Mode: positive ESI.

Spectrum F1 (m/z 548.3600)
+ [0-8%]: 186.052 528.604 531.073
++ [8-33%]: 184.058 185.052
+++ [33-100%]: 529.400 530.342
Composition C28H53NO7P+; not identified further. What was isolated is the M+2 isotope of that ion. Elutes at 7.3 min.

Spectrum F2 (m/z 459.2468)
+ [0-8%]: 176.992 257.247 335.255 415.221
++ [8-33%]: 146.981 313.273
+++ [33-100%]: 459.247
Tentatively C=COP(=O)(O)OCC(O)COC(=O)CCCCCCCCCCCCCCC or a related isomer (C21H41O7P, [M+Na]+). Class: Glycerophospholipids. Elutes at 7.6 min.
Peak assignments: m/z 146.981 C2H5NaO4P+ | m/z 313.273 C19H37O3+ | m/z 415.221 C19H37NaO6P+ (C2H4O lost) | m/z 459.247 C21H41NaO7P+ (precursor)
Possible structures for C21H41O7P [M+Na]+ (probability): C=COP(=O)(O)OCC(O)COC(=O)CCCCCCCCCCCCCCC: 25% | CCCCCCCCCCCCCCCC(=O)OCC(O)COP1(=O)OCCO1 (in silico): 10% | other: 65%

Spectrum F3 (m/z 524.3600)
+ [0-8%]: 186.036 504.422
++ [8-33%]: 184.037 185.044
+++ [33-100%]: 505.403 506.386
Ion formula probably C26H53NO7P+. What was isolated is the M+2 isotope of that ion. Elutes at 7.8 min.

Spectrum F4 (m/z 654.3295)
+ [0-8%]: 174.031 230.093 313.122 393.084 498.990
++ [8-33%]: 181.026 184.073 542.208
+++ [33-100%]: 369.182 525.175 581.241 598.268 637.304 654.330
Ion formula probably C33H54NO8P2+. A better scan would help confirm this. Elutes at 7.9 min.
Peak assignments: m/z 181.026 C5H10O5P+ | m/z 184.073 C5H15NO4P+ | m/z 230.093 C10H17NO3P+ | m/z 313.122 C22H17O2+ | m/z 369.182 C19H30O5P+ | m/z 393.084 C15H23O8P2+ | m/z 581.241 C29H43O8P2+ (C4H11N lost) | m/z 598.268 C29H46NO8P2+ (C4H8 lost) | m/z 637.304 C33H51O8P2+ (NH3 lost) | m/z 654.330 C33H54NO8P2+ (precursor)

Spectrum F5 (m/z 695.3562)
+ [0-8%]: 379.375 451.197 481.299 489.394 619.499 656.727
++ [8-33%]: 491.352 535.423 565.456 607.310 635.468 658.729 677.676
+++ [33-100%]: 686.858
Ion formula probably C35H57N2O8P2+. This ion alone may not settle the call. Elutes at 8.0 min.

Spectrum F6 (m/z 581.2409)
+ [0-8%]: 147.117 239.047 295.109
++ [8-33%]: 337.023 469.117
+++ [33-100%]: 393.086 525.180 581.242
Mass differences fit C4H8 to 525.180. Fragments with one fitting formula: 147.117 C11H15+. Ranked ion formulas (unconfirmed): C30H37N4O6S+, score 0.08. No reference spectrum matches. Elutes at 8.0 min.

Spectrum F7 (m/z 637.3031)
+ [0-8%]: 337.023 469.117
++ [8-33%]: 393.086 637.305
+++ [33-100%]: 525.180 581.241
Ion formula probably C33H51O8P2+. This ion alone may not settle the call. Elutes at 7.9 min.
Peak assignments: m/z 337.023 C11H15O8P2+ | m/z 393.086 C15H23O8P2+ | m/z 469.117 C21H27O8P2+ | m/z 525.180 C25H35O8P2+ | m/z 581.241 C29H43O8P2+ (C4H8 lost) | m/z 637.305 C33H51O8P2+ (precursor)

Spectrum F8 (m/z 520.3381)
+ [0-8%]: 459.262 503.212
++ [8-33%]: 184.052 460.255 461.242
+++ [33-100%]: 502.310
Composition C26H51NO7P+; not identified further. A better scan would help confirm this. Elutes at 7.2 min.

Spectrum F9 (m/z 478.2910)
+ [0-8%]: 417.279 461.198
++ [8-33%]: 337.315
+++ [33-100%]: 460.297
Composition C23H45NO7P+; not identified further. A better scan would help confirm this. Some main peaks are unassigned, so the spectrum may be mixed. Elutes at 7.2 min.

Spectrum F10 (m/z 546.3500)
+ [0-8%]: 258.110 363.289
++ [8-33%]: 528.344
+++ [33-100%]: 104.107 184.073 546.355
Likely the lipid LPC 20:3 (C28H52NO7P, [M+H]+). Elutes at 7.2 min.
Peak assignments: m/z 104.107 C5H14NO+ | m/z 184.073 C5H15NO4P+ | m/z 528.344 C28H51NO6P+ (H2O lost) | m/z 546.355 C28H53NO7P+ (precursor)

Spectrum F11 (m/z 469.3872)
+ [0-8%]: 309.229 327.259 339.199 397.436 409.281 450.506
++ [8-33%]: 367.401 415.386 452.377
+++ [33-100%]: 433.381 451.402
Ion formula probably C28H53O5+. A better scan would help confirm this. Some main peaks are unassigned, so the spectrum may be mixed. Elutes at 7.5 min.

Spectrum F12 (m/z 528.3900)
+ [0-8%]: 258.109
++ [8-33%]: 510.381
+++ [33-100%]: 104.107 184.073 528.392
Mass differences fit H2O to 510.381. Fragments with one fitting formula: 104.107 C5H14NO+. No confident formula. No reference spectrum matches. Elutes at 7.8 min.

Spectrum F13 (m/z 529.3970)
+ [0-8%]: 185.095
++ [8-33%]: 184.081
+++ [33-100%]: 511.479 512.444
Ion formula probably C32H53N2O4+. A better scan would help confirm this. Some main peaks are unassigned, so the spectrum may be mixed. Elutes at 7.9 min.

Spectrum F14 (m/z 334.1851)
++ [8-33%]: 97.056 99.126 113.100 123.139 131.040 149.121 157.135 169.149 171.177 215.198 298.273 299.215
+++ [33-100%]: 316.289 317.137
Composition C15H28NO7+; not identified further. A better scan would help confirm this. Elutes at 7.5 min.

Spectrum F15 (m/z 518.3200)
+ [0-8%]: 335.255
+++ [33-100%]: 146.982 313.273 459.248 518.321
Tentatively the lipid LPC 16:0 (C24H50NO7P, [M+Na]+). Elutes at 7.3 min.
Peak assignments: m/z 146.982 C2H5NaO4P+ | m/z 313.273 C19H37O3+ | m/z 459.248 C21H41NaO7P+ (C3H9N lost) | m/z 518.321 C24H50NNaO7P+ (precursor)

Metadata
Source: Homo sapiens
Mass spectrometer: LTQ Velos ETD
Run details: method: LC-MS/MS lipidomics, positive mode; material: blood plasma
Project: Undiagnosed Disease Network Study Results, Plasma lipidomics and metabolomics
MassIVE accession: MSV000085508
